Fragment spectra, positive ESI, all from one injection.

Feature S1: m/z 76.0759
58.066	100% [C3H8N+ (H2O lost)]
59.073	92%
76.076	44% [C3H10NO+ precursor]
60.077	1%
ID: [M+H]+ of C3H9NO, probably Trimethylamine N-oxide, C[N+](C)(C)[O-]. Likely class: Organonitrogen compounds. RT = 0.4 min.
Ranked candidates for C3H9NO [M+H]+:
  0.90 Trimethylamine N-oxide, C[N+](C)(C)[O-]
  0.10 something else

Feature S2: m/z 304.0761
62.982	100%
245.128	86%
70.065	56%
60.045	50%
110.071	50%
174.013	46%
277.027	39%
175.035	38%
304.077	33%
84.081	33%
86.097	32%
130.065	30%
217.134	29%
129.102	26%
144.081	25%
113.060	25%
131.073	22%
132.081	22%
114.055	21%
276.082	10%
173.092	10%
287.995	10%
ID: Precursor loses CO to 276.082. Small ions: 173.092 C7H13N2O3+, 144.081 C10H10N+, 132.081 C9H10N+, 130.065 C9H8N+, 114.055 C5H8NO2+, 110.071 C5H8N3+, 86.097 C5H12N+, 84.081 C5H10N+, 70.065 C4H8N+, 60.045 C2H6NO+. Possible markers: 130.065 (indole methylene), 110.071 (histidine immonium), 86.097 (leucine or isoleucine immonium). Formula: undetermined. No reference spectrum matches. RT = 1.4 min

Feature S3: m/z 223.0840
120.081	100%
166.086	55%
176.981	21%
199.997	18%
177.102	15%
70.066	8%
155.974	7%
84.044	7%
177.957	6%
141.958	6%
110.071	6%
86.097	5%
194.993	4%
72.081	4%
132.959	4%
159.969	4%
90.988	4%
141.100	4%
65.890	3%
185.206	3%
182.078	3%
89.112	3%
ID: Small ions: 120.081 C8H10N+, 110.071 C5H8N3+, 86.097 C5H12N+, 84.044 C4H6NO+, 70.066 C4H8N+. Possible markers: 120.081 (phenylalanine immonium). Formula: undetermined. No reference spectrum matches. RT = 1.4 min

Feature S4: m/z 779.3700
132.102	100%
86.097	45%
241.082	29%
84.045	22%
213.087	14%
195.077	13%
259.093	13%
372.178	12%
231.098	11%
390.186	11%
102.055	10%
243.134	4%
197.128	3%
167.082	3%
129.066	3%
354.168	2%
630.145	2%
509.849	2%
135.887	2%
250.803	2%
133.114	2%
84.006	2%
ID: Small ions: 132.102 C6H14NO2+, 102.055 C4H8NO2+, 86.097 C5H12N+, 84.045 C4H6NO+. Possible markers: 86.097 (leucine or isoleucine immonium), 84.045 (glutamate or glutamine fragment). Formula: undetermined. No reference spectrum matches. RT = 1.8 min

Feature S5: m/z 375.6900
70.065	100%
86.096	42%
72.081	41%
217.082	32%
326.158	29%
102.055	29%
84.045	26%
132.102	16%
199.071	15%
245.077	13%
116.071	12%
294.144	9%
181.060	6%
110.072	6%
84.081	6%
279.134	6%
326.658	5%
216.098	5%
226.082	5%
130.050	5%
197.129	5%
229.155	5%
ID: Small ions: 132.102 C6H14NO2+, 130.050 C5H8NO3+, 116.071 C5H10NO2+, 102.055 C4H8NO2+, 86.096 C5H12N+, 84.081 C5H10N+, 84.045 C4H6NO+, 72.081 C4H10N+, 70.065 C4H8N+. Possible markers: 86.096 (leucine or isoleucine immonium), 84.045 (glutamate or glutamine fragment), 70.065 (proline immonium). Formula: undetermined. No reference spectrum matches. RT = 1.7 min

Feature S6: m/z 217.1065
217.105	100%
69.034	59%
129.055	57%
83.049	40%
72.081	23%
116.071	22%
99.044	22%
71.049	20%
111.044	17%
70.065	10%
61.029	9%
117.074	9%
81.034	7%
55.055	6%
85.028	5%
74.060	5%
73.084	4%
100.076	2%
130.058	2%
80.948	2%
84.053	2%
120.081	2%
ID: Precursor loses C6H10O4 to 71.049, C6H10O5 to 55.055. Small ions: 129.055 C6H9O3+, 111.044 C6H7O2+, 99.044 C5H7O2+, 85.028 C4H5O2+, 83.049 C5H7O+, 81.034 C5H5O+, 74.060 C3H8NO+, 72.081 C4H10N+, 71.049 C4H7O+, 70.065 C4H8N+, 69.034 C4H5O+, 61.029 C2H5O2+, 55.055 C4H7+. Possible markers: 70.065 (proline immonium). Formula: undetermined. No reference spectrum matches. RT = 1.0 min

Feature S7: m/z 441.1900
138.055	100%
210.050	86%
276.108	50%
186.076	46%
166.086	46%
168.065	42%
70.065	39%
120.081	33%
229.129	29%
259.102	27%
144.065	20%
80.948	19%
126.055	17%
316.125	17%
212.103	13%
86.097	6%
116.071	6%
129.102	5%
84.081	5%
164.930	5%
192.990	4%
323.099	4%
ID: Small ions: 168.065 C8H10NO3+, 144.065 C6H10NO3+, 138.055 C7H8NO2+, 129.102 C6H13N2O+, 126.055 C6H8NO2+, 120.081 C8H10N+, 116.071 C5H10NO2+, 86.097 C5H12N+, 84.081 C5H10N+, 70.065 C4H8N+. Possible markers: 120.081 (phenylalanine immonium), 70.065 (proline immonium). Formula: undetermined. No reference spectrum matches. RT = 0.7 min

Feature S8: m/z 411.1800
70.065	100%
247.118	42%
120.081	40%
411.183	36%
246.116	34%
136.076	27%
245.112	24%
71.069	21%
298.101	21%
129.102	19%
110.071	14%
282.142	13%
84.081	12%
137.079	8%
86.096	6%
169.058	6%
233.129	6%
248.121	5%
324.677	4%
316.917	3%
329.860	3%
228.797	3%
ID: Small ions: 136.076 C8H10NO+, 129.102 C6H13N2O+, 120.081 C8H10N+, 110.071 C5H8N3+, 86.096 C5H12N+, 84.081 C5H10N+, 70.065 C4H8N+. Possible markers: 136.076 (tyrosine immonium), 120.081 (phenylalanine immonium), 70.065 (proline immonium). Formula: undetermined. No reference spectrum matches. RT = 1.3 min

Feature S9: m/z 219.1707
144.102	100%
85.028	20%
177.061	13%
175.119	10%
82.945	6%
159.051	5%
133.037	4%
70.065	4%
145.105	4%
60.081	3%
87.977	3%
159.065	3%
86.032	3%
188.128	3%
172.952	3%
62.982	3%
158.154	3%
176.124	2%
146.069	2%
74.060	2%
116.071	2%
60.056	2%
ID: Small ions: 144.102 C7H14NO2+. Formula: undetermined. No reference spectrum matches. RT = 0.3 min

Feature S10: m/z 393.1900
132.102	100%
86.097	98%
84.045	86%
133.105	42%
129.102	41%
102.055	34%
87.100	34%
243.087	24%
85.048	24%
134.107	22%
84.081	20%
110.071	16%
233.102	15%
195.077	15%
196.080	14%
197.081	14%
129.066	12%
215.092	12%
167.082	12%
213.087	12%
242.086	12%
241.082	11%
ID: Small ions: 167.082 C8H11N2O2+, 132.102 C6H14NO2+, 129.102 C6H13N2O+, 129.066 C5H9N2O2+, 110.071 C5H8N3+, 102.055 C4H8NO2+, 86.097 C5H12N+, 84.081 C5H10N+, 84.045 C4H6NO+. Possible markers: 110.071 (histidine immonium), 86.097 (leucine or isoleucine immonium), 84.081 (lysine or pipecolate immonium). Formula: undetermined. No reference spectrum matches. RT = 1.8 min

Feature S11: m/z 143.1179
86.097	100% [C5H12N+ (C2H3NO lost)]
75.056	19% [C2H7N2O+ (C5H8 lost)]
69.070	17% [C5H9+ (C2H6N2O lost)]
84.960	13%
143.118	6% [C7H15N2O+ precursor]
120.024	6%
100.076	5% [C5H10NO+ (C2H5N lost)]
87.100	3%
103.054	3%
102.970	2%
97.065	2%
84.045	2%
124.937	1%
83.049	1%
97.008	1%
84.081	1%
98.097	1%
ID: Likely formula C7H14N2O ([M+H]+, ion C7H15N2O+). Likely class: Carboxylic acids and derivatives. RT = 0.7 min

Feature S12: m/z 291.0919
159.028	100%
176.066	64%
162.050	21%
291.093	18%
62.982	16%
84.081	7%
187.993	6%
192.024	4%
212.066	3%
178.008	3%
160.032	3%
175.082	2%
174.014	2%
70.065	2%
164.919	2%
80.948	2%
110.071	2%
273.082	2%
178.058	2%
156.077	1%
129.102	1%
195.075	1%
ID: Precursor loses C5H7NO3 to 162.050. Small ions: 84.081 C5H10N+. Formula: undetermined. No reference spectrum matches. RT = 0.5 min

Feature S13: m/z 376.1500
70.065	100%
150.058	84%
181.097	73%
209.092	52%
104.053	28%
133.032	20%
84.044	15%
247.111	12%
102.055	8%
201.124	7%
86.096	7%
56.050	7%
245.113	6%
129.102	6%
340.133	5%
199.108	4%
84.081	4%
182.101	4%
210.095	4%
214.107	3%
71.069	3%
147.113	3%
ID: Small ions: 129.102 C6H13N2O+, 102.055 C4H8NO2+, 86.096 C5H12N+, 84.044 C4H6NO+, 70.065 C4H8N+, 56.050 C3H6N+. Possible markers: 70.065 (proline immonium). Formula: undetermined. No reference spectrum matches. RT = 0.8 min

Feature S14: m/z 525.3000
525.301	100% [C22H42N6NaO7+ precursor]
110.071	39% [C5H8N3+]
86.097	14% [C5H12N+]
227.114	8% [C9H15N4O3+]
282.178	5%
209.105	5%
522.034	4%
377.230	4%
ID: Likely formula C22H42N6O7 ([M+Na]+, ion C22H42N6NaO7+). This ion alone may not settle the call. RT = 1.6 min

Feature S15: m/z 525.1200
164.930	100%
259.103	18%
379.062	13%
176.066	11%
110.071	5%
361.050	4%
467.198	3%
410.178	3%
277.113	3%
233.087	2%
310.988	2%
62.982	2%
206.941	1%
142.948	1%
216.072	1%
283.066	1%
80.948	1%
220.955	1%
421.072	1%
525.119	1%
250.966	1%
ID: Precursor loses C6H10O4 to 379.062. Small ions: 110.071 C5H8N3+. Formula: undetermined. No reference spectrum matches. RT = 0.5 min

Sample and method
Source given for the study: food fermentation metagenome
Acquired on: Q Exactive
Study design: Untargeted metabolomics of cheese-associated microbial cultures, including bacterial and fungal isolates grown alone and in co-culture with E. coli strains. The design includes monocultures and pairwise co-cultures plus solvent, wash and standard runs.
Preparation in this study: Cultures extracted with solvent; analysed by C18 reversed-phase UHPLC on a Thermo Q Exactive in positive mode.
Method: C18 RP-UHPLC positive, Q Exactive
Title: cheese cultures - Jan 2018
